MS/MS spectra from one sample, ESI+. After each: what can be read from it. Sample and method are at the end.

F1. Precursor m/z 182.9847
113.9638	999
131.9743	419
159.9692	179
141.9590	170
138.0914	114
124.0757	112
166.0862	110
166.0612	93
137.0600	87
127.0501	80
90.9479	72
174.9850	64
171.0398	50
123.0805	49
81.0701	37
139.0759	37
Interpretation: Reads as inorganic or metal-containing ion. This scan alone may not settle the call. tR 168 s.

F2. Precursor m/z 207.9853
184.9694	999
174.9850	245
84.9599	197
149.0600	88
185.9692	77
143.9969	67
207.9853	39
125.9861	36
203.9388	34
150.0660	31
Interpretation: Reads as inorganic or metal-containing ion. tR 169 s.

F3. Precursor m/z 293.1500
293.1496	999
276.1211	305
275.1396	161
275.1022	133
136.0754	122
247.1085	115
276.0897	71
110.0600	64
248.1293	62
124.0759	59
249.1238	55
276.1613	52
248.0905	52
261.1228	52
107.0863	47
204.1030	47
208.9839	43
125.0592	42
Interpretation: C15H21N2O4+; most likely C15H20N2O4 as [M+H]+. No structure assigned. This scan alone may not settle the call. tR 170 s.
Peak assignments: 107.0863 = C8H11+ loss of C7H10N2O4; 110.0600 = C6H8NO+ loss of C9H13NO3; 124.0759 = C7H10NO+ loss of C8H11NO3; 125.0592 = C7H9O2+ loss of C8H12N2O2; 136.0754 = C8H10NO+ loss of C7H11NO3; 247.1085 = C13H15N2O3+ loss of C2H6O; 248.0905 = C13H14NO4+ loss of C2H7N; 248.1293 = C14H18NO3+ loss of CH3NO; 249.1238 = C13H17N2O3+ loss of C2H4O; 261.1228 = C14H17N2O3+ loss of CH4O; 275.1396 = C15H19N2O3+ loss of H2O; 293.1496 = precursor

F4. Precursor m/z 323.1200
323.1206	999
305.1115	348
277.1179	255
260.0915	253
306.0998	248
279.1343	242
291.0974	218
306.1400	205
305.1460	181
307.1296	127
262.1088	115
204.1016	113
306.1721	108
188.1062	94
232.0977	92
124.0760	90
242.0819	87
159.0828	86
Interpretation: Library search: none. No confident formula. Small ions: 124.0760 C7H10NO+. tR 171 s.

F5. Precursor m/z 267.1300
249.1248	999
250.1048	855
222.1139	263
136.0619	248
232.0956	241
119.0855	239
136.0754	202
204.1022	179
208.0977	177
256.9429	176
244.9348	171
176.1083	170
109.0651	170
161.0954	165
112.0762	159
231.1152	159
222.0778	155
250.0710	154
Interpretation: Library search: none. No confident formula. Precursor loses NH3 to 250.1048. Small ions: 136.0619 C5H6N5+, 112.0762 C6H10NO+, 109.0651 C7H9O+. tR 173 s.

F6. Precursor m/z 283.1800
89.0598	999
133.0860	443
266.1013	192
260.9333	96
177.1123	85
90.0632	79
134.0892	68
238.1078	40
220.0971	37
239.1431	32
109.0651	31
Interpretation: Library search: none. No confident formula. Small ions: 133.0860 C6H13O3+, 89.0598 C4H9O2+. tR 174 s.

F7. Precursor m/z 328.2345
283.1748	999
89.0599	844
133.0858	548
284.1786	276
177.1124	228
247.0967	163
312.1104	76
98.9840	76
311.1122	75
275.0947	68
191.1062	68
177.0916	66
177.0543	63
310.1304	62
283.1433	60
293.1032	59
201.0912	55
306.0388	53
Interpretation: Tentatively CCOCCOCCOCCOCCOCCOCCO (C14H30O7, [M+NH4]+). Likely class: Organooxygen compounds. tR 174 s.
Chance of each structure for C14H30O7 [M+NH4]+: 0.56 CCOCCOCCOCCOCCOCCOCCO; 0.44 other
Peak assignments: 89.0599 = C4H9O2+; 133.0858 = C6H13O3+ loss of C8H21NO4; 177.0916 = C11H13O2+ loss of C3H21NO5; 177.1124 = C8H17O4+ loss of C6H17NO3; 283.1748 = C12H27O7+ loss of C2H7N

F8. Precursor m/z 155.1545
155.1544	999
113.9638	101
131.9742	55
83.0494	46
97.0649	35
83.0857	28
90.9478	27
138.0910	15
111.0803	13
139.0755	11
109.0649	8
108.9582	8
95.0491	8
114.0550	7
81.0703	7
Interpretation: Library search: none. No confident formula. Small ions: 83.0857 C6H11+, 81.0703 C6H9+. tR 175 s.

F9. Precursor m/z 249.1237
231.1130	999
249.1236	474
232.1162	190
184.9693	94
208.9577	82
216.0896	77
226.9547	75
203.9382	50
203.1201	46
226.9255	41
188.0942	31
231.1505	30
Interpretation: Ion formula probably C13H17N2O3+. This scan alone may not settle the call. tR 178 s.
Chance of each structure for C13H16N2O3 [M+H]+: 0.06 CC1=C(N2CC2)C(=O)C(CCO)=C(N2CC2)C1=O; 0.06 Cc1c(CO)c2c(n1C)C(=O)C=C(N(C)C)C2=O; 0.88 other
Peak assignments: 231.1130 = C13H15N2O2+ loss of H2O; 249.1236 = precursor

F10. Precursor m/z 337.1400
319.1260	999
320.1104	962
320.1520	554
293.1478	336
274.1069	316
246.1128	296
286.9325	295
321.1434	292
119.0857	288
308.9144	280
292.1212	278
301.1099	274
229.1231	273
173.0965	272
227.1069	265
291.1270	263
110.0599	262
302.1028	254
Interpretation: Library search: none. No confident formula. Precursor loses H2O + NH3 to 302.1028. Small ions: 119.0857 C9H11+. tR 179 s.

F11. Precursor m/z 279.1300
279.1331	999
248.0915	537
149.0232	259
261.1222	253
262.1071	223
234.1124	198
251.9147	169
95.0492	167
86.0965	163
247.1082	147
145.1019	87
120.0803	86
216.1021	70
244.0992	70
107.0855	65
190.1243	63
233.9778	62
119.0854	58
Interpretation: Probably not a sample metabolite as such: calcium adduct ion, CaC11H27O3S+. tR 180 s.

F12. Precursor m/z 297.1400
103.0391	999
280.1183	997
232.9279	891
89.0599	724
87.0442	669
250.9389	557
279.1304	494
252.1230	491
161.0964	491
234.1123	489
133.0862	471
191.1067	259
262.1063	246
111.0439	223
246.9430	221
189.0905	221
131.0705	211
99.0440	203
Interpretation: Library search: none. No confident formula. Precursor loses H2O to 279.1304. Small ions: 89.0599 C4H9O2+, 87.0442 C4H7O2+. tR 180 s.

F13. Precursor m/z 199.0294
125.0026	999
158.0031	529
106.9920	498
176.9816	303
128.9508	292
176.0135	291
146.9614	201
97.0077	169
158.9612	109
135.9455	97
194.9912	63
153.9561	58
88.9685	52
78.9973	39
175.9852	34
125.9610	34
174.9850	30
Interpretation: Reads as inorganic or metal-containing ion. This scan alone may not settle the call. tR 181 s.

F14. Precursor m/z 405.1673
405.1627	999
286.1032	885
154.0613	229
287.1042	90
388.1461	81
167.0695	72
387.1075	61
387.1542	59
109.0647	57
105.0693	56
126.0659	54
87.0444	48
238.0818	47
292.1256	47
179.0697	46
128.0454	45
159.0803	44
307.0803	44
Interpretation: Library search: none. No confident formula. Small ions: 126.0659 C5H8N3O+, 109.0647 C7H9O+, 105.0693 C8H9+, 87.0444 C4H7O2+. tR 185 s.

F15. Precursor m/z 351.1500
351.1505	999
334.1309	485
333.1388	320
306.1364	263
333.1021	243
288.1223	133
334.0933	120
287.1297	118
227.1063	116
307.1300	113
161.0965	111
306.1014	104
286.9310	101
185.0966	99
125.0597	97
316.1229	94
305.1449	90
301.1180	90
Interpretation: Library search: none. No confident formula. Precursor loses H2O to 333.1388, CH2O2 to 305.1449. Small ions: 125.0597 C7H9O2+. tR 190 s.

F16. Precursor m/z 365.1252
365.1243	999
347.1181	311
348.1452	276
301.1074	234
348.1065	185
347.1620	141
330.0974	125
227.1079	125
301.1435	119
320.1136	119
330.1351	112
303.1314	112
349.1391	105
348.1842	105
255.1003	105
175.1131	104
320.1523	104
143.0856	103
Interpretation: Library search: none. No confident formula. Small ions: 143.0856 C11H11+. tR 190 s.

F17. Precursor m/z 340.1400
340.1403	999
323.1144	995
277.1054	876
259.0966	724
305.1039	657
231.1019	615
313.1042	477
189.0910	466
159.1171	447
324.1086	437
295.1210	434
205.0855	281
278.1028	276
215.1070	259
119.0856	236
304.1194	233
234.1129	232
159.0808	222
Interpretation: Ion formula probably C17H18N5O3+. tR 191 s.
Peak assignments: 119.0856 = C9H11+; 159.0808 = C11H11O+ loss of C6H7N5O2; 159.1171 = C12H15+ loss of C5H3N5O3; 189.0910 = C12H13O2+ loss of C5H5N5O; 205.0855 = C12H13O3+ loss of C5H5N5; 215.1070 = C14H15O2+ loss of C3H3N5O; 231.1019 = C14H15O3+ loss of C3H3N5; 234.1129 = C13H16NO3+ loss of C4H2N4; 259.0966 = C16H11N4+ loss of CH7NO3; 278.1028 = C15H12N5O+ loss of C2H6O2; 304.1194 = C17H14N5O+ loss of 2 H2O; 305.1039 = C17H13N4O2+ loss of H2O + NH3; 323.1144 = C17H15N4O3+ loss of NH3; 324.1086 = C16H14N5O3+ loss of CH4; 340.1403 = precursor

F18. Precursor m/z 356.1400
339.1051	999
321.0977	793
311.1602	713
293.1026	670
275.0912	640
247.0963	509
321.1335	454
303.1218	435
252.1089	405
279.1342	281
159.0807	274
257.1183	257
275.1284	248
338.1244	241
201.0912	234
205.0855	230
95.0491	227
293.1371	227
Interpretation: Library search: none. No confident formula. Small ions: 95.0491 C6H7O+. tR 194 s.

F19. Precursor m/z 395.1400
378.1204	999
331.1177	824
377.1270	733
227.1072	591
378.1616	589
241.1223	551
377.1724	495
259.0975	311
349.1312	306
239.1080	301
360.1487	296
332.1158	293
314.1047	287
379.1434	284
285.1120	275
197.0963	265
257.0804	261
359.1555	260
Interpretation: Probably not a sample metabolite as such: calcium adduct ion, CaC13H29N3O6S+. tR 197 s.

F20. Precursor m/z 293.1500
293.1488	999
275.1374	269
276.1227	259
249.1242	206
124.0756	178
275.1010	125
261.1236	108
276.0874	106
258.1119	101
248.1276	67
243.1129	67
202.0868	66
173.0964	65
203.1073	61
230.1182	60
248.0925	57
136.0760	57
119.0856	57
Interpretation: C15H21N2O4+; most likely C15H20N2O4 as [M+H]+. No structure assigned. This scan alone may not settle the call. tR 197 s.
Chance of each structure for C15H20N2O4 [M+H]+: 0.16 Epiderstatin, CC1CC(C)C(O)=NC1=CC(=O)CC1CC(=O)N=C(O)C1; 0.12 Bripiodionen, CC(C)C1OC(=C2C(=O)C(CC(N)=O)N=C2O)C=CC1C; 0.04 CC1CC(C)C(O)=C(C(=N)CC2CC(=O)NC(=O)C2)C1=O; 0.68 other
Peak assignments: 119.0856 = C9H11+ loss of C6H10N2O4; 124.0756 = C7H10NO+ loss of C8H11NO3; 136.0760 = C8H10NO+ loss of C7H11NO3; 173.0964 = C12H13O+ loss of C3H8N2O3; 202.0868 = C12H12NO2+ loss of C3H9NO2; 203.1073 = C13H15O2+ loss of C2H6N2O2; 230.1182 = C14H16NO2+ loss of CH5NO2; 243.1129 = C14H15N2O2+ loss of CH6O2; 248.0925 = C13H14NO4+ loss of C2H7N; 248.1276 = C14H18NO3+ loss of CH3NO; 249.1242 = C13H17N2O3+ loss of C2H4O; 258.1119 = C15H16NO3+ loss of H2O + NH3; 261.1236 = C14H17N2O3+ loss of CH4O; 276.1227 = C15H18NO4+ loss of NH3; 293.1488 = precursor

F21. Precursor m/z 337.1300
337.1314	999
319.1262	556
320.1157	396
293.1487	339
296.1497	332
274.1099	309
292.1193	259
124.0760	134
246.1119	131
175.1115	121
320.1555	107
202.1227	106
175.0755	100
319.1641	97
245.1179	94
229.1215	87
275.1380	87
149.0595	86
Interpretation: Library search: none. No confident formula. Small ions: 124.0760 C7H10NO+. tR 198 s.

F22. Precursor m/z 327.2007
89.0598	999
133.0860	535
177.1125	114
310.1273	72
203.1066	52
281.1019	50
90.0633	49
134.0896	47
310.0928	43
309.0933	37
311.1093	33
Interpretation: Tentatively heptaethylene glycol, OCCOCCOCCOCCOCCOCCOCCO or a related isomer (C14H30O8, [M+H]+). tR 198 s.
Chance of each structure for C14H30O8 [M+H]+: 0.14 heptaethylene glycol, OCCOCCOCCOCCOCCOCCOCCO; 0.86 other
Peak assignments: 89.0598 = C4H9O2+; 133.0860 = C6H13O3+ loss of C8H18O5; 177.1125 = C8H17O4+ loss of C6H14O4

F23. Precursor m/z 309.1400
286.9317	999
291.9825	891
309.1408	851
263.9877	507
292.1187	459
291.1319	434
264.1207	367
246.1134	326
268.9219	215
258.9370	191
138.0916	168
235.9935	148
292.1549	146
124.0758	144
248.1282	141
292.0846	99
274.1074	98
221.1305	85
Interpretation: Probably not a sample metabolite as such: calcium adduct ion, CaC12H29O4S+. tR 199 s.

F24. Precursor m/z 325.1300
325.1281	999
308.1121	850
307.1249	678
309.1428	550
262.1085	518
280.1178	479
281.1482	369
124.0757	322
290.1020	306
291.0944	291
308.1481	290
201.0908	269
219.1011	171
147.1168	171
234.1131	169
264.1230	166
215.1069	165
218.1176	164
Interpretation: Probably not a sample metabolite as such: calcium adduct ion, CaC13H26O5Na+. tR 200 s.

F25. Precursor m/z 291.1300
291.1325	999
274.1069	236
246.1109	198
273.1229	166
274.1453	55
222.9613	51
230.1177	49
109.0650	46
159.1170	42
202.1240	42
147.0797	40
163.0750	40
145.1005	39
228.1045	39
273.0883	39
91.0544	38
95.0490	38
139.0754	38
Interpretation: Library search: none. No confident formula. Small ions: 109.0650 C7H9O+, 91.0544 C7H7+. tR 201 s.

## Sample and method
Source given for the study: environmental samples
Mass spectrometer: Q Exactive
Preparation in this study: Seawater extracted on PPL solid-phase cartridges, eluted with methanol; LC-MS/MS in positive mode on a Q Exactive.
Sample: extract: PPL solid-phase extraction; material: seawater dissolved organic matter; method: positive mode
Project: Marine DOM Hawaii K-Bay Survey
